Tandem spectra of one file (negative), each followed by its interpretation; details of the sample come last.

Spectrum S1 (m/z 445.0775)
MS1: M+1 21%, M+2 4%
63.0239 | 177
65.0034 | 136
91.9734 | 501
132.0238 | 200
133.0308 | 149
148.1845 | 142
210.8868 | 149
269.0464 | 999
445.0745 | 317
Tentatively apigenin-7-O-glucuronide, O=C(O)C1OC(Oc2cc(O)c3c(=O)cc(-c4ccc(O)cc4)oc3c2)C(O)C(O)C1O or a related isomer (C21H18O11, [M-H]-). Estimated probability 0.63. It comes off at 414 s. Collision energy 53.
Peak formulas, by exact mass: 445.0745 precursor; 269.0464 C15H9O5- (loss of C6H8O6); 133.0308 C8H5O2-; 65.0034 C4HO-; 63.0239 C5H3-
Possible structures for C21H18O11 [M-H]- (probability): O=C(O)C1OC(Oc2cc(O)c3c(=O)c(-c4ccc(O)cc4)coc3c2)C(O)C(O)C1O 7%; apigenin-7-O-glucuronide, O=C(O)C1OC(Oc2cc(O)c3c(=O)cc(-c4ccc(O)cc4)oc3c2)C(O)C(O)C1O 4%; something else 89%

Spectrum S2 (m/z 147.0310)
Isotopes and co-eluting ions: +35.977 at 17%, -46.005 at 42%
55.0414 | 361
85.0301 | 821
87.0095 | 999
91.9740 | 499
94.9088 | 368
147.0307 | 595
Best ion formula, uncertain: C6H3N4O-. This scan alone may not settle the call. Much of the strong signal is not assigned to this ion. It comes off at 428 s. Collision energy 53.

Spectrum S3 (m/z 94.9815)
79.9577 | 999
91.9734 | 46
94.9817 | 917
Likely inorganic or metal-containing ion. Estimated probability 0.65. It comes off at 437 s. Collision energy 53.

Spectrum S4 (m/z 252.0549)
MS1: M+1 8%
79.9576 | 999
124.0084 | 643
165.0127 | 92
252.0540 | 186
Best ion formula, uncertain: C8H14NO6S-. Class: Fatty Acyls. Estimated probability 0.84. It comes off at 441 s. Collision energy 53.
Peak formulas, by exact mass: 252.0540 precursor; 124.0084 C2H6NO3S- (loss of C6H8O3)
Possible structures for C8H15NO6S [M-H]- (probability): O=C(O)CCCCC(=O)NCCS(=O)(=O)O (in silico) 11%; something else 89%

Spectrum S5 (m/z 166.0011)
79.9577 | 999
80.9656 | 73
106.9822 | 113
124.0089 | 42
Likely inorganic or metal-containing ion. Estimated probability 0.80. The spectrum may be mixed. It comes off at 451 s. Collision energy 53.

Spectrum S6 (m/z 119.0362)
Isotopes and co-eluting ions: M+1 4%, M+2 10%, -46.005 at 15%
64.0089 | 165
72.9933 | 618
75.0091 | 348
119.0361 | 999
Best ion formula, uncertain: C5H3N4-. Much of the strong signal is not assigned to this ion. It comes off at 454 s. Collision energy 53.

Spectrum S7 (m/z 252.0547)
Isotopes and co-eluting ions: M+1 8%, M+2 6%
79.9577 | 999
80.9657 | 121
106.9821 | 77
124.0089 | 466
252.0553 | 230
Best ion formula, uncertain: C8H14NO6S-. Estimated probability 0.84. It comes off at 463 s. Collision energy 53.
Peak formulas, by exact mass: 252.0553 precursor; 106.9821 C2H3O3S- (loss of C6H11NO3); 80.9657 HO3S- (loss of C8H13NO3)
Possible structures for C8H15NO6S [M-H]- (probability): O=C(O)CCCCC(=O)NCCS(=O)(=O)O (in silico) 11%; something else 89%

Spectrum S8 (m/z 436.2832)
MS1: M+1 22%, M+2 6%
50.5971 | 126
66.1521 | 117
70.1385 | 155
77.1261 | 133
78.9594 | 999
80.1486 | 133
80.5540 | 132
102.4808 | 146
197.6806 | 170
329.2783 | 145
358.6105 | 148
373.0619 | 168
The ion is C21H43NO6P-. This scan alone may not settle the call. Much of the strong signal is not assigned to this ion. It comes off at 480 s. Collision energy 53.

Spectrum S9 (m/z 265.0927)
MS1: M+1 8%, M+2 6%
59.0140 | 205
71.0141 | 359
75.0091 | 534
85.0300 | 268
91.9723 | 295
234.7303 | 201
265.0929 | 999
Likely formula C10H18O8 ([M-H]-, ion C10H17O8-). Estimated probability 0.71. It comes off at 487 s. Collision energy 53.
Peak formulas, by exact mass: 265.0929 precursor; 85.0300 C4H5O2- (loss of C6H12O6); 75.0091 C2H3O3- (loss of C8H14O5); 71.0141 C3H3O2- (loss of C7H14O6); 59.0140 C2H3O2-
Possible structures for C10H18O8 [M-H]- (probability): COCC1OC(OC)C(O)C(OCC(=O)O)C1O 13%; COC1OC(COCC(=O)O)C(OC)C(O)C1O 6%; COCC1OC(OC)C(OCC(=O)O)C(O)C1O 6%; COCC1OC(OC)C(O)C(O)C1OCC(=O)O 5%; something else 70%

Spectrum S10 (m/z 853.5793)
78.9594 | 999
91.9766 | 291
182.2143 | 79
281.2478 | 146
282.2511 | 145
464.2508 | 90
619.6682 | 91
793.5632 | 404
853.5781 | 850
Probably PC 38:5, C46H82NO8P, as [M+HCOO]-. The selected precursor is its M+1 isotope peak. Estimated probability 0.75. It comes off at 494 s. Collision energy 53.

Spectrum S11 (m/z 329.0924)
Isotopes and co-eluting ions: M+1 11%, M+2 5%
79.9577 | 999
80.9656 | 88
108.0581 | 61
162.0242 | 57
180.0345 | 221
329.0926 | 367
Tentative formulas, best first: C12H17N4O5S-, score 0.16. It comes off at 517 s. Collision energy 53.

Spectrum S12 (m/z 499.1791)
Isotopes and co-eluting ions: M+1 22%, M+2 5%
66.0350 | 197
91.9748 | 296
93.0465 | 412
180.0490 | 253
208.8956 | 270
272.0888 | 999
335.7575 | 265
No confident match or formula. It comes off at 526 s. Collision energy 53.

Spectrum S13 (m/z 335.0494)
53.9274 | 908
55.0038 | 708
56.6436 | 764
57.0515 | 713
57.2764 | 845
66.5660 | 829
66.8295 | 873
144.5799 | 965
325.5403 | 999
The ion is C10H7N8O6-. This scan alone may not settle the call. Much of the strong signal is not assigned to this ion. It comes off at 542 s. Collision energy 53.

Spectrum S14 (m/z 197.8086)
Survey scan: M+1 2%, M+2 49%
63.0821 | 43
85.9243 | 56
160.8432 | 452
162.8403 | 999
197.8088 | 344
Likely inorganic or metal-containing ion. Estimated probability 0.65. It comes off at 556 s. Collision energy 53.

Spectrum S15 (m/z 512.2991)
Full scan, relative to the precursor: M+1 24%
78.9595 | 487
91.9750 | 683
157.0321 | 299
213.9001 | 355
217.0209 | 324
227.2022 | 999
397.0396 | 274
A weak lead: LPC 14:0, C22H46NO7P, [M+HCOO]-. Estimated probability 0.56. It comes off at 565 s. Collision energy 53.
Peak formulas, by exact mass: 227.2022 C14H27O2-; 78.9595 O3P-

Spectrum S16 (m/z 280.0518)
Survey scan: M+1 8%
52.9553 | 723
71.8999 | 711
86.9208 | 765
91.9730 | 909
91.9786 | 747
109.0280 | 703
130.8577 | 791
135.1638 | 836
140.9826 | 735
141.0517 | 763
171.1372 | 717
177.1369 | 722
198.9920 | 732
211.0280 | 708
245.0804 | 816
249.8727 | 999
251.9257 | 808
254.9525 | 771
Likely inorganic or metal-containing ion. Estimated probability 0.65. It comes off at 569 s. Collision energy 53.

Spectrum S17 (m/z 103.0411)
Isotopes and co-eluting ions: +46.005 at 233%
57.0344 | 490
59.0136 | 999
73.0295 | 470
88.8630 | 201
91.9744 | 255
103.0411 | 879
No annotation. It comes off at 572 s. Collision energy 53.

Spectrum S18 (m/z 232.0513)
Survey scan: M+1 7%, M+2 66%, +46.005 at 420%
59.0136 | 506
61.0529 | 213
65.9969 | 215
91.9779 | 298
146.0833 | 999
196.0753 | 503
Mass differences fit HCl to 196.0753. It comes off at 572 s. Collision energy 53.

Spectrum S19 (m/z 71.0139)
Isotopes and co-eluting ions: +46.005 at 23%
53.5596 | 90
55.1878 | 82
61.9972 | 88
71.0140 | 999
Best ion formula, uncertain: C3H3O2-. Possibly formed in the source. It comes off at 573 s. Collision energy 53.

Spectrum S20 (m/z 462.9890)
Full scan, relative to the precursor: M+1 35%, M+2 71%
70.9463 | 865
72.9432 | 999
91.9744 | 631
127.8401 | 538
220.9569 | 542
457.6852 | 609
Likely inorganic or metal-containing ion. Estimated probability 0.65. It comes off at 589 s. Collision energy 53.

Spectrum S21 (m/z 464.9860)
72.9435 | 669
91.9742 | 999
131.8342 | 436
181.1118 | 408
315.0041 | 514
Likely inorganic or metal-containing ion. Estimated probability 0.65. It comes off at 595 s. Collision energy 53.

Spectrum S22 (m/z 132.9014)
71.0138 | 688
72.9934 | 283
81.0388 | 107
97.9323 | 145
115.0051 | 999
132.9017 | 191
No annotation. The spectrum may be mixed. It comes off at 601 s. Collision energy 53.

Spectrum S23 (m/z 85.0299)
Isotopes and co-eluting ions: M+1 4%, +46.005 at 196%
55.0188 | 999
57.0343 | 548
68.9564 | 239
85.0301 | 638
Likely formula C4H6O2 ([M-H]-, ion C4H5O2-). Estimated probability 0.90. It comes off at 614 s. Collision energy 53.
Peak formulas, by exact mass: 85.0301 precursor; 57.0343 C3H5O- (loss of CO); 55.0188 C3H3O- (loss of CH2O)
Possible structures for C4H6O2 [M-H]- (probability): Methacrylic acid, C=C(C)C(=O)O 25%; 3-methyl-2H-oxet-4-ol, CC1=C(O)OC1 7%; Cyclopropane carboxylic acid, O=C(O)C1CC1 7%; 1-(oxiran-2-yl)ethenol, C=C(O)C1CO1 6%; something else 55%

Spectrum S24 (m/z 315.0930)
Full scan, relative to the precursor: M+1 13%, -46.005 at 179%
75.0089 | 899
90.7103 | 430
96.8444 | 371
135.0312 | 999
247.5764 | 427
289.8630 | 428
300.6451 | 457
Best ion formula, uncertain: C10H19O11-. This ion alone may not settle the call. Much of the strong signal is not assigned to this ion. It comes off at 621 s. Collision energy 53.

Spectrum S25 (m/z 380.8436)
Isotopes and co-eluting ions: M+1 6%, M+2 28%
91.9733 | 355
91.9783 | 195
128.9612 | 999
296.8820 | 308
Likely inorganic or metal-containing ion. Estimated probability 0.65. It comes off at 627 s. Collision energy 53.

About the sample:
Sample origin: Rattus norvegicus
Mass spectrometer: Thermo Q Exactive Orbitrap
Study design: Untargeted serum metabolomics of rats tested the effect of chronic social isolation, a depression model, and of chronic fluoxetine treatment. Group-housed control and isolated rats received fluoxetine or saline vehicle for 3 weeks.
This injection: material: serum; health: control (group housed); treatment: fluoxetine; dose: 15 mg/kg/day; time: 3 weeks treatment
Dataset: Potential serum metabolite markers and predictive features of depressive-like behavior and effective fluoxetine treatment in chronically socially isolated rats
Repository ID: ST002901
